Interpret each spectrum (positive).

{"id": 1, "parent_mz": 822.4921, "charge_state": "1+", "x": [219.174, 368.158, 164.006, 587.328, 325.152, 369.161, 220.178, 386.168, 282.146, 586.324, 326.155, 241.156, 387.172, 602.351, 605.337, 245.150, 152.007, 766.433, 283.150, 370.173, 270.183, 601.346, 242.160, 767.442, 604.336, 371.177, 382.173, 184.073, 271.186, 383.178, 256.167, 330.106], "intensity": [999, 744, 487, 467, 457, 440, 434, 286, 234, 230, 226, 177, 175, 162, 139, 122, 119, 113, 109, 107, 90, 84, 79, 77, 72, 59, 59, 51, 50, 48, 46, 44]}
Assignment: Tentative composition C44H72NO13+. This scan alone may not settle the call. RT = 2569 s

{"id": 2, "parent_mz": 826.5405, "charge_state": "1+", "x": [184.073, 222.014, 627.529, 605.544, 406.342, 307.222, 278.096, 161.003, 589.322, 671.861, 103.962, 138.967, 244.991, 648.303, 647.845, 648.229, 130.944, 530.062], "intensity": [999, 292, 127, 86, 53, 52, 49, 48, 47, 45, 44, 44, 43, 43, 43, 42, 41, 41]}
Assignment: Tentative composition C41H81NO13P+. This ion alone may not settle the call. RT = 2577 s.
Fragment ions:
- 278.096 C21H12N+
- 184.073 C5H15NO4P+

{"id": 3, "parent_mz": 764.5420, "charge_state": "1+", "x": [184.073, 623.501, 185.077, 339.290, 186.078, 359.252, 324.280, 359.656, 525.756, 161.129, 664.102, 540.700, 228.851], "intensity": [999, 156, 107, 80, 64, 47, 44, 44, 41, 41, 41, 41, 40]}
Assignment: Tentative composition C40H79NO10P+. This scan alone may not settle the call. RT = 2588 s.
Fragment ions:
- 623.501 C34H72O7P+
- 339.290 C21H39O3+
- 184.073 C5H15NO4P+

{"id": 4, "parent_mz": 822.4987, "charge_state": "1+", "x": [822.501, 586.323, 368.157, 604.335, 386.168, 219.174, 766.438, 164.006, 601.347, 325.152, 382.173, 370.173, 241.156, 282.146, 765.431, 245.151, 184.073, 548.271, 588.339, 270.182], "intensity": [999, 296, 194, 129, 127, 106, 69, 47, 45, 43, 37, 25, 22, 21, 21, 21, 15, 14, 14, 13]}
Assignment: C48H69N3NaO7+; most likely C48H69N3O7 as [M+Na]+. No structure assigned. RT = 2590 s.
Ranked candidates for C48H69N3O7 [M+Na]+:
- CC(C)(C)c1cc(Cn2c(=O)n(Cc3cc(C(C)(C)C)c(O)c(C(C)(C)C)c3)c(=O)n(Cc3cc(C(C)(C)C)c(O)c(C(C)(C)CO)c3)c2=O)cc(C(C)(C)C)c1O (in silico) (0.07)
- CC(C)(C)c1cc(Cn2c(=O)n(Cc3cc(C(C)(C)C)c(O)c(C(C)(C)C)c3)c(=O)n(C(O)c3cc(C(C)(C)C)c(O)c(C(C)(C)C)c3)c2=O)cc(C(C)(C)C)c1O (in silico) (0.04)
- CC(C)(C)c1cc(Cn2c(=O)n(Cc3cc(C(C)(C)C)c(O)c(C(C)(C)C)c3)c(=O)n(Cc3cc(C(C)(C)C)c(O)c(C(C)(C)C)c3O)c2=O)cc(C(C)(C)C)c1O (in silico) (0.04)
- none of these (0.85)
Fragment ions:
- 822.501 C48H69N3NaO7+ precursor
- 766.438 C44H61N3NaO7+ (loss of C4H8)
- 604.335 C33H47N3NaO6+
- 588.339 C33H47N3NaO5+
- 586.323 C33H45N3NaO5+
- 548.271 C29H39N3NaO6+
- 386.168 C18H25N3NaO5+
- 382.173 C19H25N3NaO4+
- 370.173 C18H25N3NaO4+
- 368.157 C18H23N3NaO4+
- 325.152 C17H22N2NaO3+
- 282.146 C16H21NNaO2+
- 270.182 C16H25NNaO+
- 245.151 C14H22NaO2+
- 241.156 C15H22NaO+
- 219.174 C15H23O+
- 184.073 C10H11NNaO+
- 164.006 C4H3N3NaO3+

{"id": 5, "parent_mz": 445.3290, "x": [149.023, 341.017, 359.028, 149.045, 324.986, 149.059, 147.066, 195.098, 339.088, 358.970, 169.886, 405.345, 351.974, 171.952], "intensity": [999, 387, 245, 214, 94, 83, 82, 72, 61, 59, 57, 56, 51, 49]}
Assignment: Likely siloxane background ion. RT = 2596 s

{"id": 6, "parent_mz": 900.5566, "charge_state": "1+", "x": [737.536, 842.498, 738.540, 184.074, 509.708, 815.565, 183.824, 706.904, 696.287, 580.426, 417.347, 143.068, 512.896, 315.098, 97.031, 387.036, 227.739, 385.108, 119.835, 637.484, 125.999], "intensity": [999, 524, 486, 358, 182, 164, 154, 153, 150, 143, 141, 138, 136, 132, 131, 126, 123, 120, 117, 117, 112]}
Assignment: Tentative composition C47H83NO13P+. Class: Glycerophospholipids. This ion alone may not settle the call. RT = 2610 s.
Fragment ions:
- 815.565 C44H82NO10P+•
- 737.536 C46H73O7+
- 637.484 C41H65O5+
- 580.426 C34H61O5P+•
- 417.347 C24H50O3P+
- 385.108 C24H17O5+
- 315.098 C14H20O6P+
- 184.074 C5H15NO4P+

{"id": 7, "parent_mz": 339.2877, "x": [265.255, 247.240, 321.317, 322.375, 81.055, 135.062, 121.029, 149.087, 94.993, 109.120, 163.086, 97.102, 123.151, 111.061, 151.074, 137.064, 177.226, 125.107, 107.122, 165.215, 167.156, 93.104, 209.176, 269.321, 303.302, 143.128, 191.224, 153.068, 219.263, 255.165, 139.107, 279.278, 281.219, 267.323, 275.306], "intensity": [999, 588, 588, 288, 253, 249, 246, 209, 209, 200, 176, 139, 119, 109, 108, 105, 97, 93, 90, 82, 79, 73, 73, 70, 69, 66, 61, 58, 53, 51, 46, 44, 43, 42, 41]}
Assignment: Tentative composition C21H39O3+. RT = 2620 s

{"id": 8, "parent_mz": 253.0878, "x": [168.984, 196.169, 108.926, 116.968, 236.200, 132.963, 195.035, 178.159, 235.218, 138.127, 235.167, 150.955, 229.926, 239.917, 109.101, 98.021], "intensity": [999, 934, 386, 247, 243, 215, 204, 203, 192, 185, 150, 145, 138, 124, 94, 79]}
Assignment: Fragments with one fitting formula: 109.101 C8H13+. RT = 2623 s

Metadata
Organism: Homo sapiens
Instrument: LTQ Orbitrap Velos
Time: 7 hours
Treatment: MERS-CoV delta35 mutant infection
Method: lipidomics, positive mode
Material: Calu-3 2B4 cells
Dataset: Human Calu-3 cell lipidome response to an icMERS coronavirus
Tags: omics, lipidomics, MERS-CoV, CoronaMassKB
